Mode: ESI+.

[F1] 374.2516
79.0590 | 5 / 81.0721 | 4 / 125.0591 | 27 <C7H9O2+> / 143.0694 | 40 <C7H11O3+> / 153.0524 | 3 / 167.0698 | 4 / 185.0802 | 100 <C9H13O4+> / 186.0838 | 10 / 227.0899 | 5 / 297.2049 | 6 <C17H29O4+>.
ID: Likely formula C19H32O6 ([M+NH4]+, ion C19H36NO6+). Estimated probability 0.83. RT 5.1 min.

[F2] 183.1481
72.0844 | 40 / 85.0682 | 4 / 101.0613 | 3 / 141.9609 | 5 / 156.1373 | 100 <C9H18NO+> / 157.1482 | 4 / 159.9681 | 4 / 183.1494 | 39 <precursor>.
ID: Likely formula C10H18N2O ([M+H]+, ion C10H19N2O+). A better scan would help confirm this. Estimated probability 0.92. RT 5.1 min.
Ranked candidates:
N-(1-cyano-2-methylpropyl)-3-methylbutanamide, CC(C)CC(=O)NC(C#N)C(C)C as [M+H]+ (7%)
Valrocemide, CCCC(CCC)C(=O)NCC(N)=O as [M+H-H2O]+ (4%)
N-(1-cyano-2-methylpropyl)-2,2-dimethylpropanamide, CC(C)C(C#N)NC(=O)C(C)(C)C as [M+H]+ (3%)
something else (86%)

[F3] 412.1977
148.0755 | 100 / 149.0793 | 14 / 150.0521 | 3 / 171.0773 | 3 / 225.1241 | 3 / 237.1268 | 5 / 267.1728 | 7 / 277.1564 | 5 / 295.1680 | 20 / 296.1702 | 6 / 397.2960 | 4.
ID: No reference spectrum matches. Formula: undetermined. RT 5.3 min.

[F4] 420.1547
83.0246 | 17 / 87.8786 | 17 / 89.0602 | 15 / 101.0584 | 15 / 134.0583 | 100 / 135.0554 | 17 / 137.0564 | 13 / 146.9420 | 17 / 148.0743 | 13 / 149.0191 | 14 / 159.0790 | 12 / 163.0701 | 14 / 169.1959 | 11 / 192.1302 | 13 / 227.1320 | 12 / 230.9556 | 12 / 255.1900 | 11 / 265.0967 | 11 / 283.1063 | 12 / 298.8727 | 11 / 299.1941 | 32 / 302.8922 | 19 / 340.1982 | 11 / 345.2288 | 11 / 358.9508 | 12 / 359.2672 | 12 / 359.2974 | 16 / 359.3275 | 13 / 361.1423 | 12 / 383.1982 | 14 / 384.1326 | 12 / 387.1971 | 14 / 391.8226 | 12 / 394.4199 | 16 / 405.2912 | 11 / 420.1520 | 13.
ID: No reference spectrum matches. Formula: undetermined. Precursor loses 2 H2O to 384.1326, SO3 to 340.1982. Small ions: 169.1959 C12H25+, 89.0602 C4H9O2+, 83.0246 C3H3N2O+. RT 5.4 min.

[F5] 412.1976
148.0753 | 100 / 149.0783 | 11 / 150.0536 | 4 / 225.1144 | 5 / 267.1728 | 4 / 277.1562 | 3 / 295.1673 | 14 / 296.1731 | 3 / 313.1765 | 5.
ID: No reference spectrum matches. Formula: undetermined. RT 5.4 min.

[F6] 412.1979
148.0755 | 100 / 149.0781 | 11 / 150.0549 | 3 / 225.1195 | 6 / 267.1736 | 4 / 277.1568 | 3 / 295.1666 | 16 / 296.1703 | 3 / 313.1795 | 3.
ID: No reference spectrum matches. Formula: undetermined. RT 5.4 min.

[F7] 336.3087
71.0902 | 6 / 85.1018 | 9 <C6H13+> / 89.0609 | 41 / 113.1307 | 4 / 127.1495 | 5 <C9H19+> / 133.0863 | 30 / 151.0964 | 100 <C6H15O4+> / 152.1003 | 10 / 169.1940 | 4 <C12H25+> / 257.2412 | 4 / 319.2820 | 87 <C18H39O4+> / 320.2844 | 18.
ID: [M+NH4]+ of C18H38O4; a weak lead is Triethylene Glycol Monododecyl Ether, CCCCCCCCCCCCOCCOCCOCCO or something close to it. Class: Organooxygen compounds. Estimated probability 0.70. RT 5.5 min.
Ranked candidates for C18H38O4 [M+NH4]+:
Triethylene Glycol Monododecyl Ether, CCCCCCCCCCCCOCCOCCOCCO (70%)
2-[2-[2-(10-methylundecoxy)ethoxy]ethoxy]ethanol, CC(C)CCCCCCCCCOCCOCCOCCO (6%)
2-[2-[2-(3-methylundecoxy)ethoxy]ethoxy]ethanol, CCCCCCCCC(C)CCOCCOCCOCCO (5%)
2-[2-[2-(9-methylundecoxy)ethoxy]ethoxy]ethanol, CCC(C)CCCCCCCCOCCOCCOCCO (4%)
2-[2-[2-(5-methylundecoxy)ethoxy]ethoxy]ethanol, CCCCCCC(C)CCCCOCCOCCOCCO (3%)
something else (12%)

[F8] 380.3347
85.1049 | 4 / 89.0609 | 25 / 107.0699 | 5 <C4H11O3+> / 133.0854 | 22 / 151.0953 | 5 <C6H15O4+> / 169.1947 | 5 <C12H25+> / 177.1124 | 13 / 195.1218 | 45 <C8H19O5+> / 196.1238 | 3 / 257.2459 | 7 / 363.3089 | 100 <C20H43O5+> / 364.3112 | 24.
ID: [M+NH4]+ of C20H42O5; a weak lead is 3,6,9,12-Tetraoxatetracosan-1-ol, CCCCCCCCCCCCOCCOCCOCCOCCO or something close to it. Class: Organooxygen compounds. Estimated probability 0.59. RT 5.6 min.
Ranked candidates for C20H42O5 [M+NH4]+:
3,6,9,12-Tetraoxatetracosan-1-ol, CCCCCCCCCCCCOCCOCCOCCOCCO (59%)
something else (41%)

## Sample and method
Sample origin: Euphorbia milii
Mass spectrometer: Maxis II q-TOF
Preparation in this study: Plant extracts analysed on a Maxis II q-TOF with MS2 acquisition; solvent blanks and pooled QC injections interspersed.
Sample metadata: material: stem
Title: Various plant parts
